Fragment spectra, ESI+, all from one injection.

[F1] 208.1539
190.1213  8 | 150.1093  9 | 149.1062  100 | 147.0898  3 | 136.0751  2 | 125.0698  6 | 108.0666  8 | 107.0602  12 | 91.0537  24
Likely formula C12H18N2O ([M+H]+, ion C12H19N2O+). Likely class: Benzene and substituted derivatives. What was isolated is the M+1 isotope of that ion. Observed at 1.0 min.

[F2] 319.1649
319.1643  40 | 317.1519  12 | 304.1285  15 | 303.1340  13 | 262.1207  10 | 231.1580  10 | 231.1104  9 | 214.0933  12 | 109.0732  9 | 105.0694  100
Candidate ion formulas, none certain: C17H23N2O4+ (85% of fragment height). Low-mass fragments fit 105.0694 C8H9+. Observed at 0.8 min.

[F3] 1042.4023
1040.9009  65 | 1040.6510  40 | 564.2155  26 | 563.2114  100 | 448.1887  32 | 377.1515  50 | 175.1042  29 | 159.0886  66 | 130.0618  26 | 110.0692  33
No annotation. Observed at 4.0 min.

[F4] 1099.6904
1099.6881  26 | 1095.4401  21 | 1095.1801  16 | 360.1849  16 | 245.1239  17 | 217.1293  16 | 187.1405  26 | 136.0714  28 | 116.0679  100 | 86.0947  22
Low-mass fragments fit 86.0947 C5H12N+. Often a marker: 86.0947 (leucine or isoleucine immonium); isomers are possible. Observed at 4.5 min.

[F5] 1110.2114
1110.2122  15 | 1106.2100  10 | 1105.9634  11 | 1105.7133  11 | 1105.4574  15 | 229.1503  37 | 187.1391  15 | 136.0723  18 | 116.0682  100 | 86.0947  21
Low-mass fragments fit 116.0682 C5H10NO2+, 86.0947 C5H12N+. Often a marker: 86.0947 (leucine or isoleucine immonium); isomers are possible. Observed at 4.7 min.

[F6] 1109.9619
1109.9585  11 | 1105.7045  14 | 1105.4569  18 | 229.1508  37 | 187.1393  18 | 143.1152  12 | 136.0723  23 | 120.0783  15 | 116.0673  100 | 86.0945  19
Low-mass fragments fit 86.0945 C5H12N+. Often a marker: 86.0945 (leucine or isoleucine immonium); isomers are possible. Observed at 4.7 min.

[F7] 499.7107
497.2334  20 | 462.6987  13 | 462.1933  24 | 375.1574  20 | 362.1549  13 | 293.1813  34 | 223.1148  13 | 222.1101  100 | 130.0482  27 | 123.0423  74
No annotation. Observed at 3.0 min.

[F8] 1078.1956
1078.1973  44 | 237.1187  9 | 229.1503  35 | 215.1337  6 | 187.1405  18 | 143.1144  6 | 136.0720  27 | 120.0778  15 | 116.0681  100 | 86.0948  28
Low-mass fragments fit 86.0948 C5H12N+. Often a marker: 86.0948 (leucine or isoleucine immonium); isomers are possible. Observed at 4.8 min.

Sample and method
Sample origin: Solanum tuberosum
MS platform: maXis
Study design: Metabolite profiling of potato samples, probably covering several varieties or preparations with three replicates each. The runs include blanks and standard mixes.
Preparation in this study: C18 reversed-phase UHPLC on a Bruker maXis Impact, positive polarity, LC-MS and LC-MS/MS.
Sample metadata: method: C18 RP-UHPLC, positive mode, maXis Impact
Title: Food potato 2018
Keywords: Food, potato
Accession: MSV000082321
